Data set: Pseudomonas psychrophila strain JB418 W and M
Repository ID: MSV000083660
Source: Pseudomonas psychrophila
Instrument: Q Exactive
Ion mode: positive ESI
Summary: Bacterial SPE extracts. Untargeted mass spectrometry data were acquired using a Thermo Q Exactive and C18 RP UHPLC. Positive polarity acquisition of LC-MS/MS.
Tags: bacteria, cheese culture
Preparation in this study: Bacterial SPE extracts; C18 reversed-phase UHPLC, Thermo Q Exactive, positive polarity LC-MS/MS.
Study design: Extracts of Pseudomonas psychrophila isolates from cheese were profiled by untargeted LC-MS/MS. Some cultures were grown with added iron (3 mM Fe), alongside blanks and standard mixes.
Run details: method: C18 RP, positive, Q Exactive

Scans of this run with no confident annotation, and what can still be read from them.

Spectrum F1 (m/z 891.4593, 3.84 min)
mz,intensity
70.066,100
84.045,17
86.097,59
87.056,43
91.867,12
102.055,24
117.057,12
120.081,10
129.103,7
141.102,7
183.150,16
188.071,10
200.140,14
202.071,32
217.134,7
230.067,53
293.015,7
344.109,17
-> Fragments with one fitting formula: 129.103 C6H13N2O+, 120.081 C8H10N+, 102.055 C4H8NO2+, 87.056 C3H7N2O+, 86.097 C5H12N+, 84.045 C4H6NO+, 70.066 C4H8N+. Possible markers: 86.097 (leucine or isoleucine immonium), 84.045 (glutamate or glutamine fragment), 70.066 (proline immonium). No formula scored well. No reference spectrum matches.

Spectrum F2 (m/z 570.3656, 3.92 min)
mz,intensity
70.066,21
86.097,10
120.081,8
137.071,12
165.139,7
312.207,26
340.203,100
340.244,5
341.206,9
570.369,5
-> Fragments with one fitting formula: 165.139 C10H17N2+, 137.071 C7H9N2O+, 120.081 C8H10N+, 86.097 C5H12N+, 70.066 C4H8N+. Possible markers: 70.066 (proline immonium). No formula scored well. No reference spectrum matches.

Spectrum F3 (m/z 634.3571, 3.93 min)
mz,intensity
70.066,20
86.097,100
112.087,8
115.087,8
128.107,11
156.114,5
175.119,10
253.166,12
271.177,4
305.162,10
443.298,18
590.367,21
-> Ion C30H48N7O8+, likely [M+H]+ of C30H47N7O8; structure open. Class: Carboxylic acids and derivatives.
Peak assignments: 590.367: C29H48N7O6+; 443.298: C20H39N6O5+; 305.162: C15H21N4O3+; 271.177: C12H23N4O3+; 253.166: C12H21N4O2+; 175.119: C6H15N4O2+; 156.114: C7H14N3O+; 128.107: C7H14NO+; 115.087: C5H11N2O+; 112.087: C5H10N3+; 86.097: C5H12N+; 70.066: C4H8N+

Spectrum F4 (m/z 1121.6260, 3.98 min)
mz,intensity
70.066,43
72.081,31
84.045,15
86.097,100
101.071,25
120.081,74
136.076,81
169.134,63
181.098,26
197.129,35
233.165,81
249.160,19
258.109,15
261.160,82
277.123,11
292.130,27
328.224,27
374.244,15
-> Best ion formula, uncertain: C56H85N10O14+.
Peak assignments: 374.244: C21H32N3O3+; 328.224: C16H30N3O4+; 292.130: C14H18N3O4+; 277.123: C19H17O2+; 261.160: C15H21N2O2+; 258.109: C10H16N3O5+; 249.160: C14H21N2O2+; 233.165: C14H21N2O+; 197.129: C10H17N2O2+; 181.098: C9H13N2O2+; 169.134: C9H17N2O+; 136.076: C8H10NO+; 120.081: C8H10N+; 101.071: C4H9N2O+; 86.097: C5H12N+; 84.045: C4H6NO+; 72.081: C4H10N+; 70.066: C4H8N+

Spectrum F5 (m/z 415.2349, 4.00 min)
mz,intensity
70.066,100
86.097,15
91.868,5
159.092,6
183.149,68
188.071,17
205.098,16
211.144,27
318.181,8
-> Tentatively CCC(C)C(NC(=O)C1CCCN1)C(=O)NC(Cc1c[nH]c2ccccc12)C(=O)O or a related isomer (C22H30N4O4, [M+H]+).
Peak assignments: 318.181: C17H24N3O3+; 211.144: C11H19N2O2+; 205.098: C11H13N2O2+; 188.071: C11H10NO2+; 183.149: C10H19N2O+; 159.092: C10H11N2+; 86.097: C5H12N+; 70.066: C4H8N+
Ranked candidates for C22H30N4O4 [M+H]+: CC(C)CC(NC(=O)C1CCCN1)C(=O)NC(Cc1c[nH]c2ccccc12)C(=O)O 23%; CCC(C)C(NC(=O)C1CCCN1)C(=O)NC(Cc1c[nH]c2ccccc12)C(=O)O 10%; none of these 67%

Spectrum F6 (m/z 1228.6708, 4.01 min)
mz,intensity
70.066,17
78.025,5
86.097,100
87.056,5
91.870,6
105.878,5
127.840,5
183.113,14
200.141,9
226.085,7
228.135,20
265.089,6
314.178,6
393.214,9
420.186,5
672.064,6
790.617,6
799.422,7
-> Fragments with one fitting formula: 86.097 C5H12N+, 70.066 C4H8N+. Possible markers: 86.097 (leucine or isoleucine immonium), 70.066 (proline immonium). No formula scored well. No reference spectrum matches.

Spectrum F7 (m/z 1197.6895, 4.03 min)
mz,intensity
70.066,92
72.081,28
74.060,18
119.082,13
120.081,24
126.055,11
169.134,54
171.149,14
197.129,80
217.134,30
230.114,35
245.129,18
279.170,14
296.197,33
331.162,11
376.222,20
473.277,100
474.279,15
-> Fragments with one fitting formula: 171.149 C9H19N2O+, 169.134 C9H17N2O+, 126.055 C6H8NO2+, 120.081 C8H10N+, 119.082 C4H11N2O2+, 74.060 C3H8NO+, 72.081 C4H10N+, 70.066 C4H8N+. Possible markers: 120.081 (phenylalanine immonium), 70.066 (proline immonium). No formula scored well. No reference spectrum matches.

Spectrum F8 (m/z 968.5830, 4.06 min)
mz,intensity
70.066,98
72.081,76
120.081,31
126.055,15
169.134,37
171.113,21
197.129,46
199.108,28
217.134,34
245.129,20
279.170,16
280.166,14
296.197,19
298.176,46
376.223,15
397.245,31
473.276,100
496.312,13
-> Tentatively CC(C)CC(NC(=O)C(Cc1ccccc1)NC(=O)C1CCCN1C(=O)C1CCCN1C(=O)C(NC(=O)C(NC(=O)C(NC(=O)C1CCCN1C(=O)C(N)C(C)O)C(C)C)C(C)C)C(C)C)C(=O)O or a related isomer (C49H77N9O11, [M+H]+). Class: Polypeptides.
Peak assignments: 496.312: C23H46NO10+; 376.223: C20H30N3O4+; 298.176: C14H24N3O4+; 296.197: C15H26N3O3+; 280.166: C14H22N3O3+; 279.170: C15H23N2O3+; 245.129: C14H17N2O2+; 217.134: C13H17N2O+; 199.108: C9H15N2O3+; 197.129: C10H17N2O2+; 171.113: C8H15N2O2+; 169.134: C9H17N2O+; 126.055: C6H8NO2+; 120.081: C8H10N+; 72.081: C4H10N+; 70.066: C4H8N+
Ranked candidates for C49H77N9O11 [M+H]+: CC(C)CC(NC(=O)C(Cc1ccccc1)NC(=O)C1CCCN1C(=O)C1CCCN1C(=O)C(NC(=O)C(NC(=O)C(NC(=O)C1CCCN1C(=O)C(N)C(C)O)C(C)C)C(C)C)C(C)C)C(=O)O 29%; none of these 71%

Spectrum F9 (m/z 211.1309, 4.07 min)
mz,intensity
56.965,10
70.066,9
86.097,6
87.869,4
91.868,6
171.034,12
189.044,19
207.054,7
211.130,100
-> Fragments with one fitting formula: 86.097 C5H12N+. Possible markers: 86.097 (leucine or isoleucine immonium). No formula scored well. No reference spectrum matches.

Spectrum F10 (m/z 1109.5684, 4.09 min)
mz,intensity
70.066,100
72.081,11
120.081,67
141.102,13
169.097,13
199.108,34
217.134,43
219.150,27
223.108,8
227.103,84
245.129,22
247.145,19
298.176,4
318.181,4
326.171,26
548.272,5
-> Tentatively CC(NC(=O)C(NC(=O)C(N)Cc1ccccc1)C(C)C)C(=O)N1CCCC1C(=O)NC(Cc1ccccc1)C(=O)N1CCCC1C(=O)NC(CCC(=O)O)C(=O)NC(C(=O)NC(Cc1ccccc1)C(=O)NCC(=O)O)C(C)C or a related isomer (C57H76N10O13, [M+H]+). Class: Polypeptides.
Peak assignments: 326.171: C15H24N3O5+; 298.176: C14H24N3O4+; 247.145: C14H19N2O2+; 245.129: C14H17N2O2+; 227.103: C10H15N2O4+; 223.108: C11H15N2O3+; 219.150: C13H19N2O+; 217.134: C13H17N2O+; 199.108: C9H15N2O3+; 169.097: C8H13N2O2+; 141.102: C7H13N2O+; 120.081: C8H10N+; 72.081: C4H10N+; 70.066: C4H8N+
Ranked candidates for C57H76N10O13 [M+H]+: CC(NC(=O)C(NC(=O)C(N)Cc1ccccc1)C(C)C)C(=O)N1CCCC1C(=O)NC(Cc1ccccc1)C(=O)N1CCCC1C(=O)NC(CCC(=O)O)C(=O)NC(C(=O)NC(Cc1ccccc1)C(=O)NCC(=O)O)C(C)C 22%; none of these 78%

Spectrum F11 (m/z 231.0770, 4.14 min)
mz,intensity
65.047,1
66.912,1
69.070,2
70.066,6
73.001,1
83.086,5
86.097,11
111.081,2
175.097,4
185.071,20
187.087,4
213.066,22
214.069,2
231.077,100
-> Ion C12H11N2O3+, likely [M+H]+ of C12H10N2O3; structure open.
Peak assignments: 231.077: C12H11N2O3+ precursor; 213.066: C12H9N2O2+; 187.087: C11H11N2O+; 185.071: C11H9N2O+
Ranked candidates for C12H10N2O3 [M+H]+: O=C1NC(C(=O)O)Cc2c[nH]c3cccc1c23 10%; O=C(O)c1cc2c([nH]1)C(=O)C=C1NCC3CC123 6%; O=C1NC(C(=O)O)Cc2c1[nH]c1ccccc21 5%; none of these 79%

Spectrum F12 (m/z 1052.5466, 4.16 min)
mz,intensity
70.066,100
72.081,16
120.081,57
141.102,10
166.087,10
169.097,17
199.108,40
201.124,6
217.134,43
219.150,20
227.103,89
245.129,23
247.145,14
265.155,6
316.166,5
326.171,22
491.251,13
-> Tentatively CC(NC(=O)C(NC(=O)C(N)Cc1ccccc1)C(C)C)C(=O)N1CCCC1C(=O)NC(Cc1ccccc1)C(=O)N1CCCC1C(=O)NC(CCC(=O)O)C(=O)NC(C(=O)NC(Cc1ccccc1)C(=O)O)C(C)C or a related isomer (C55H73N9O12, [M+H]+). Class: Carboxylic acids and derivatives.
Peak assignments: 326.171: C15H24N3O5+; 316.166: C17H22N3O3+; 265.155: C14H21N2O3+; 247.145: C14H19N2O2+; 245.129: C14H17N2O2+; 227.103: C10H15N2O4+; 219.150: C13H19N2O+; 217.134: C13H17N2O+; 201.124: C9H17N2O3+; 199.108: C9H15N2O3+; 169.097: C8H13N2O2+; 166.087: C9H12NO2+; 141.102: C7H13N2O+; 120.081: C8H10N+; 72.081: C4H10N+; 70.066: C4H8N+
Ranked candidates for C55H73N9O12 [M+H]+: CC(NC(=O)C(NC(=O)C(N)Cc1ccccc1)C(C)C)C(=O)N1CCCC1C(=O)NC(Cc1ccccc1)C(=O)N1CCCC1C(=O)NC(CCC(=O)O)C(=O)NC(C(=O)NC(Cc1ccccc1)C(=O)O)C(C)C 64%; none of these 36%

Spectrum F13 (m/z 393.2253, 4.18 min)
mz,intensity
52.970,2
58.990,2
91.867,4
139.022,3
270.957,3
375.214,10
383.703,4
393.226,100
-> Ion C20H34NaO6+, likely [M+Na]+ of C20H34O6; structure open.

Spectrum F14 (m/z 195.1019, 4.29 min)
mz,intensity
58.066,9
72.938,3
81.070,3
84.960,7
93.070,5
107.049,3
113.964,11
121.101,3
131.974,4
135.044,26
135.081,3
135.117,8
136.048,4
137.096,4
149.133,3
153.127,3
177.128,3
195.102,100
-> Ion C11H15O3+, likely [M+H]+ of C11H14O3; structure open.
Peak assignments: 195.102: C11H15O3+ precursor; 137.096: C9H13O+; 135.081: C9H11O+; 135.044: C8H7O2+; 121.101: C9H13+; 107.049: C7H7O+; 93.070: C7H9+; 81.070: C6H9+

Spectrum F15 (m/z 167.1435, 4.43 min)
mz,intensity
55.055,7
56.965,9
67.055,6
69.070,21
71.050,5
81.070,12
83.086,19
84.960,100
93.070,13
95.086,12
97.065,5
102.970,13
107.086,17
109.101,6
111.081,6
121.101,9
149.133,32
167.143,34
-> Ion formula C11H19O+; adduct and structure open.
Peak assignments: 167.143: C11H19O+ precursor; 149.133: C11H17+; 121.101: C9H13+; 111.081: C7H11O+; 109.101: C8H13+; 107.086: C8H11+; 97.065: C6H9O+; 95.086: C7H11+; 93.070: C7H9+; 83.086: C6H11+; 81.070: C6H9+; 71.050: C4H7O+; 69.070: C5H9+; 67.055: C5H7+; 55.055: C4H7+
